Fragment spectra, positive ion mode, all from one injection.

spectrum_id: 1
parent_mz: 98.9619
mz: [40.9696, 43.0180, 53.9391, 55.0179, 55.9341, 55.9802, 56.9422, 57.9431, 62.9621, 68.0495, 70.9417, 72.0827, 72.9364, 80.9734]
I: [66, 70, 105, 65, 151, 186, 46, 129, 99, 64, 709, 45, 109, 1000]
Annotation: Reads as inorganic or metal-containing ion. (p = 0.80).

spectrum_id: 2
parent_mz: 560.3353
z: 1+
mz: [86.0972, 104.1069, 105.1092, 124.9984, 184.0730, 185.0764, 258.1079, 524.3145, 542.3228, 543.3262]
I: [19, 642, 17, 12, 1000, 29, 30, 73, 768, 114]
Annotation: Likely the lipid LPC 20:4;O (C28H50NO8P, [M+H]+). (p = 0.81).
Peak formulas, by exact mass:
  542.3228 = C28H49NO7P+ loss of H2O
  524.3145 = C28H47NO6P+ loss of 2 H2O
  184.0730 = C5H15NO4P+
  104.1069 = C5H14NO+

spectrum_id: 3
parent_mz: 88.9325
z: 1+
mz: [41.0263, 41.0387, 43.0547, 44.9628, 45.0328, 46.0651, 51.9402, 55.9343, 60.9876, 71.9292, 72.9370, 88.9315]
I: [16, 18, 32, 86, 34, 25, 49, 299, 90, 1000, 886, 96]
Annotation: Reads as inorganic or metal-containing ion. (p = 0.80).

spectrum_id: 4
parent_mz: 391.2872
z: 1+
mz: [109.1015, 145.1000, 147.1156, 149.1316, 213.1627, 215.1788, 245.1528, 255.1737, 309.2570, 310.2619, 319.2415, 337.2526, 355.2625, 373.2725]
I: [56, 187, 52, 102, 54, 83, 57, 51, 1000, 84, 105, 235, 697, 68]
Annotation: [M+H]+ of C24H38O4; best candidate, uncertain: 12-Ketolithocholic acid, CC(CCC(=O)O)C1CCC2C3CCC4CC(O)CCC4(C)C3CC(=O)C12C. (p = 0.58).
Ranked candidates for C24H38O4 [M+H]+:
  12-Ketolithocholic acid, CC(CCC(=O)O)C1CCC2C3CCC4CC(O)CCC4(C)C3CC(=O)C12C, p=0.58
  CC(CCC(=O)O)C1CCC2C3CCC4CCCCC4(C)C3C(=O)C(O)C12C, p=0.07
  3beta-Hydroxy-11-oxo-5beta-cholan-24-oic Acid, CC(CCC(=O)O)C1CCC2C3CCC4CC(O)CCC4(C)C3C(=O)CC12C, p=0.04
  3a,7k-chenodeoxy-cholic-acid, CC(CCC(=O)O)C1CCC2C3C(=O)CC4CC(O)CCC4(C)C3CCC12C, p=0.04
  7beta-Hydroxy-12-oxo-5beta-cholan-24-oic Acid, CC(CCC(=O)O)C1CCC2C3C(O)CC4CCCCC4(C)C3CC(=O)C12C, p=0.04
  not listed, p=0.23
Peak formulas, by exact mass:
  373.2725 = C24H37O3+ loss of H2O
  355.2625 = C24H35O2+ loss of 2 H2O
  337.2526 = C24H33O+ loss of 3 H2O
  319.2415 = C24H31+ loss of H8O4
  309.2570 = C23H33+ loss of CH6O4
  245.1528 = C16H21O2+ loss of C8H18O2
  215.1788 = C16H23+ loss of C8H16O4
  213.1627 = C16H21+ loss of C8H18O4
  149.1316 = C11H17+
  145.1000 = C11H13+
  109.1015 = C8H13+

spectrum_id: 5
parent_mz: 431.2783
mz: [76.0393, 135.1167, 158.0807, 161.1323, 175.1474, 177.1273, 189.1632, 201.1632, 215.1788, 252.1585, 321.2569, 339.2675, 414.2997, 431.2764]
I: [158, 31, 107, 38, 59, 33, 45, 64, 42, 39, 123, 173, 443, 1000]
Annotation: By mass alone: 161.1323 C12H17+, 158.0807 C7H12NO3+, 135.1167 C10H15+, 76.0393 C2H6NO2+.

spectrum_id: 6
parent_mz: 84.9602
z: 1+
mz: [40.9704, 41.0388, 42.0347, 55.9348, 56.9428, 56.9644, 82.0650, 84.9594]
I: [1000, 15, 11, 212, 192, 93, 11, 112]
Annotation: Reads as inorganic or metal-containing ion. (p = 0.80).

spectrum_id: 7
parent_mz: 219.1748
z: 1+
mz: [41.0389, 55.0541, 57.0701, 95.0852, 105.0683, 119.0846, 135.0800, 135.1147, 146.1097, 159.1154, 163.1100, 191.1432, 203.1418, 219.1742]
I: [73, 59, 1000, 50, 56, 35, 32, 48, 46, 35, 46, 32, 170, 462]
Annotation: Tentative composition C15H23O+. This spectrum alone may not be enough to confirm it. (p = 0.78).
Ranked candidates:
  C=C1C=C(C(C)(C)C)C(=O)C(C(C)(C)C)=C1 as [M+H]+, p=0.12
  3,5-Di-tert-butyl-4-hydroxybenzyl alcohol, CC(C)(C)c1cc(CO)cc(C(C)(C)C)c1O as [M+H-H2O]+, p=0.08
  3,5-Di-tert-butylbenzaldehyde, CC(C)(C)c1cc(C=O)cc(C(C)(C)C)c1 as [M+H]+, p=0.06
  not listed, p=0.74
Peak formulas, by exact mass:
  219.1742 = C15H23O+ precursor
  95.0852 = C7H11+ loss of C8H12O
  57.0701 = C4H9+ loss of C11H14O
  55.0541 = C4H7+ loss of C11H16O
  41.0389 = C3H5+ loss of C12H18O

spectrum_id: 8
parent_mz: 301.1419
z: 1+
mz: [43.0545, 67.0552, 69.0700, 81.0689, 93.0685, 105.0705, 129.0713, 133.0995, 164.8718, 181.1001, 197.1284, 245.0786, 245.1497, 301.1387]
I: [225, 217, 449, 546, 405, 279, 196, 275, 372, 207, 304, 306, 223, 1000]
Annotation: Neutral losses: C4H8 to 245.0786. By mass alone: 69.0700 C5H9+, 43.0545 C3H7+.

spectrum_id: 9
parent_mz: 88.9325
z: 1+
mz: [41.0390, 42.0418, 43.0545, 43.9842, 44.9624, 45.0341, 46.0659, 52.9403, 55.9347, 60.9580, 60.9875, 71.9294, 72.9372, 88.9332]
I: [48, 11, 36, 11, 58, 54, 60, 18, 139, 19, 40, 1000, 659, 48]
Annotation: Reads as inorganic or metal-containing ion. (p = 0.80).

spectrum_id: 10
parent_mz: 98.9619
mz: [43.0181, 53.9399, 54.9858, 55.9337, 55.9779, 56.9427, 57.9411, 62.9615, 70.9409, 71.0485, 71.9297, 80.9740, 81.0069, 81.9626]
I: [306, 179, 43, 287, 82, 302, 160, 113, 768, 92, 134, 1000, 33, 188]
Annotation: Reads as inorganic or metal-containing ion. (p = 0.80).

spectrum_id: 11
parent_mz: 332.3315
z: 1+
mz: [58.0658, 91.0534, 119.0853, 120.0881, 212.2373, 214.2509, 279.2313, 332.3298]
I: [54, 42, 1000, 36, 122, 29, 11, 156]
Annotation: [M]+ of C23H42N; probably dodecyl-[(4-ethylphenyl)methyl]-dimethylazanium, CCCCCCCCCCCC[N+](C)(C)Cc1ccc(CC)cc1 or a near isomer. (p = 0.72).
Ranked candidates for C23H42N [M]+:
  dodecyl-[(4-ethylphenyl)methyl]-dimethylazanium, CCCCCCCCCCCC[N+](C)(C)Cc1ccc(CC)cc1, p=0.72
  not listed, p=0.28
Peak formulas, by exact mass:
  332.3298 = C23H42N+ precursor
  212.2373 = C14H30N+ loss of C9H12
  119.0853 = C9H11+
  91.0534 = C7H7+
  58.0658 = C3H8N+

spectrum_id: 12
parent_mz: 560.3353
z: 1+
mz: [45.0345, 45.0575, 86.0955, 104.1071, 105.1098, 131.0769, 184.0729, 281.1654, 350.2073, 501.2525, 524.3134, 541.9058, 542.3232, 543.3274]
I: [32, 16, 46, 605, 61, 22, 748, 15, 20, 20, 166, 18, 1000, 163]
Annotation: Likely the lipid LPC 20:4;O (C28H50NO8P, [M+H]+). (p = 0.80).
Peak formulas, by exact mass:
  542.3232 = C28H49NO7P+ loss of H2O
  524.3134 = C28H47NO6P+ loss of 2 H2O
  184.0729 = C5H15NO4P+
  104.1071 = C5H14NO+
  86.0955 = C5H12N+

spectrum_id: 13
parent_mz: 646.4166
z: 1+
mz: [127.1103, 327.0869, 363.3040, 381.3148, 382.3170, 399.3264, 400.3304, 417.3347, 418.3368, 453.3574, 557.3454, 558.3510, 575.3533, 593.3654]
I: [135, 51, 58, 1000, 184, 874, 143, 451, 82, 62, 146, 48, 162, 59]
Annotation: Likely formula C33H56O11 ([M+NH4]+, ion C33H60NO11+).

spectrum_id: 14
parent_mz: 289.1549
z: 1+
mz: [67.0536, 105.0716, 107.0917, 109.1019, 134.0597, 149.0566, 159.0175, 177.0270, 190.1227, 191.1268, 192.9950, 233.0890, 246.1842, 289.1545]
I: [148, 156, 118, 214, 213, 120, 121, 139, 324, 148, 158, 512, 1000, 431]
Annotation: Unassigned.

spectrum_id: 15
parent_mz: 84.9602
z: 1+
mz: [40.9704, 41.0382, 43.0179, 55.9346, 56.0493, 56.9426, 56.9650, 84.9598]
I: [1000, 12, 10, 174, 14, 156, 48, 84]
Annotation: Reads as inorganic or metal-containing ion. (p = 0.80).

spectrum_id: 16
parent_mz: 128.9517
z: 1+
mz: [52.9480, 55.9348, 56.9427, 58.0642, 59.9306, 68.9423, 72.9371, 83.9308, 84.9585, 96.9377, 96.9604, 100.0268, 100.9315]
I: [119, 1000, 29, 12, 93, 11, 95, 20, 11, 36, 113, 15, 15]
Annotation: Reads as inorganic or metal-containing ion. (p = 0.80).

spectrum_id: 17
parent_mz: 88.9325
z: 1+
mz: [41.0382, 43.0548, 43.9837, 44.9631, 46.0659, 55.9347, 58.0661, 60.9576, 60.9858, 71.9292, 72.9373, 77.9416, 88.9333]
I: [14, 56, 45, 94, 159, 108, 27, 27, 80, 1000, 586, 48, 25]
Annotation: Reads as inorganic or metal-containing ion. (p = 0.80).

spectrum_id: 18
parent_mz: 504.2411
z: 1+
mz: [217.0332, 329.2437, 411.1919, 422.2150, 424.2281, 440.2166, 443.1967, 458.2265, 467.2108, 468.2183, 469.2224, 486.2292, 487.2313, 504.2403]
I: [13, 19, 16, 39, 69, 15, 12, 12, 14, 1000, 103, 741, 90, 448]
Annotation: Neutral losses: H2O to 486.2292, 2 H2O to 468.2183.

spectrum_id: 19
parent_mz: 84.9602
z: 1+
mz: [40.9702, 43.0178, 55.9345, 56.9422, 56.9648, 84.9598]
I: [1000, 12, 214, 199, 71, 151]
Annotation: Reads as inorganic or metal-containing ion. (p = 0.80).

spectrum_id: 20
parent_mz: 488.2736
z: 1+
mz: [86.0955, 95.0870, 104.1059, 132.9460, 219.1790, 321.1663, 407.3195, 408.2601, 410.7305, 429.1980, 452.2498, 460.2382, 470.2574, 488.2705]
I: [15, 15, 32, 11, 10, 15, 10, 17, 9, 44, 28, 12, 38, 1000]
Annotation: Neutral losses: 2 H2O to 452.2498, C3H9N to 429.1980.

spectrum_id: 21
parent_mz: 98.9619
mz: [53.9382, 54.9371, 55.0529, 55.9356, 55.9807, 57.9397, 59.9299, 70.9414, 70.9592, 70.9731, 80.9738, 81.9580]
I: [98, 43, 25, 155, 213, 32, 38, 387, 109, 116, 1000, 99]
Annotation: Reads as inorganic or metal-containing ion. (p = 0.80).

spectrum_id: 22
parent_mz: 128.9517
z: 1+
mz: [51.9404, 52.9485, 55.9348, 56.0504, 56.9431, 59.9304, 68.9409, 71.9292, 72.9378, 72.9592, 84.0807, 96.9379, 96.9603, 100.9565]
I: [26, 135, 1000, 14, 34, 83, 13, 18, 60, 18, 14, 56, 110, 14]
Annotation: Reads as inorganic or metal-containing ion. (p = 0.80).

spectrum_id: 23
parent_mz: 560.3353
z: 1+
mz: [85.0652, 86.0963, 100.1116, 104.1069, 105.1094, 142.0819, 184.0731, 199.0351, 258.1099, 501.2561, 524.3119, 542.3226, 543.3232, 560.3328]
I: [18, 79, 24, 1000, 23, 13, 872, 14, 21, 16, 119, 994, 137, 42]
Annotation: Likely the lipid LPC 20:4;O (C28H50NO8P, [M+H]+). (p = 0.80).
Peak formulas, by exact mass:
  560.3328 = C28H51NO8P+ precursor
  542.3226 = C28H49NO7P+ loss of H2O
  524.3119 = C28H47NO6P+ loss of 2 H2O
  184.0731 = C5H15NO4P+
  104.1069 = C5H14NO+
  86.0963 = C5H12N+

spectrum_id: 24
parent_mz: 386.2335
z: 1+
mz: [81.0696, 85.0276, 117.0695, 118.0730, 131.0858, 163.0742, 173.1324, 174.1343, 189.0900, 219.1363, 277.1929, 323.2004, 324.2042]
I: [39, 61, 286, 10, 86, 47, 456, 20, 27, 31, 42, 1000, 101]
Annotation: [M+NH4]+ of C23H28O4; best candidate, uncertain: CC(C(=O)O)c1ccc(CCCCCc2ccc(C(C)C(=O)O)cc2)cc1. Likely class: Prenol lipids. (p = 0.54).
Ranked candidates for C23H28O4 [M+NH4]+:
  CC(C(=O)O)c1ccc(CCCCCc2ccc(C(C)C(=O)O)cc2)cc1, p=0.54
  2-[4-[7-[4-(carboxymethyl)phenyl]heptyl]phenyl]acetic acid, O=C(O)Cc1ccc(CCCCCCCc2ccc(CC(=O)O)cc2)cc1, p=0.09
  CC(C(=O)O)c1ccc(CC(C)(C)Cc2ccc(C(C)C(=O)O)cc2)cc1, p=0.05
  not listed, p=0.32
Peak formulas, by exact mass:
  323.2004 = C22H27O2+ loss of CH5NO2
  173.1324 = C13H17+
  163.0742 = C10H11O2+
  131.0858 = C10H11+
  117.0695 = C9H9+
  85.0276 = C4H5O2+

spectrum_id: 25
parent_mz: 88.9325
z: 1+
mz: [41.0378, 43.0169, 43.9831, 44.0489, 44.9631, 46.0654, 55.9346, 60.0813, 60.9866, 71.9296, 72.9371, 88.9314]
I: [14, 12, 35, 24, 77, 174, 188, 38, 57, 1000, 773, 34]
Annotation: Reads as inorganic or metal-containing ion. (p = 0.80).

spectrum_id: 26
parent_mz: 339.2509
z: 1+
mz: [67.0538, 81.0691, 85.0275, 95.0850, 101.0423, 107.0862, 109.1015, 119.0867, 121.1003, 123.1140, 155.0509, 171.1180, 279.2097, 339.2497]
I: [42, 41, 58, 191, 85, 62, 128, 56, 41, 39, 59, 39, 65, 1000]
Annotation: Tentative composition C18H36NaO4+. This spectrum alone may not be enough to confirm it.

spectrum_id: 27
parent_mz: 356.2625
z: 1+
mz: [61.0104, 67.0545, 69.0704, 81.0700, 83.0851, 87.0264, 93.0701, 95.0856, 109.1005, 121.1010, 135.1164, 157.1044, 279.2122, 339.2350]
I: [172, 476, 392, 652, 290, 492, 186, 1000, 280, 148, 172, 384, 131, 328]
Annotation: Tentative composition C20H38NO2S+. This scan alone may not settle the call. (p = 0.74).
Peak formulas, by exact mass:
  339.2350 = C20H35O2S+ loss of NH3
  157.1044 = C9H17S+ loss of C11H21NO2
  135.1164 = C10H15+
  121.1010 = C9H13+
  109.1005 = C8H13+
  95.0856 = C7H11+
  93.0701 = C7H9+
  87.0264 = C4H7S+
  83.0851 = C6H11+
  81.0700 = C6H9+
  69.0704 = C5H9+
  67.0545 = C5H7+
  61.0104 = C2H5S+

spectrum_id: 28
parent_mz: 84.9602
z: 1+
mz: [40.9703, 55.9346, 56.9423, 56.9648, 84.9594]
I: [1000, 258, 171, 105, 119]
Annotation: Reads as inorganic or metal-containing ion. (p = 0.80).

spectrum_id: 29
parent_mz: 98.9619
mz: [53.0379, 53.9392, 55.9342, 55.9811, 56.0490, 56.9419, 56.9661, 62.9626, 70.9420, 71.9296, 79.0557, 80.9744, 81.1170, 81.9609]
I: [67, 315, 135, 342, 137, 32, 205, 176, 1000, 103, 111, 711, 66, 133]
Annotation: Reads as inorganic or metal-containing ion. (p = 0.80).

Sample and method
Sample origin: Homo sapiens
MS platform: 6545 Q-TOF LC/MS
Study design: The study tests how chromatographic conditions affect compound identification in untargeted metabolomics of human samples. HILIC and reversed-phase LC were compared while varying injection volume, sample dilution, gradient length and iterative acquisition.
Dose: 25 uL injection
Title: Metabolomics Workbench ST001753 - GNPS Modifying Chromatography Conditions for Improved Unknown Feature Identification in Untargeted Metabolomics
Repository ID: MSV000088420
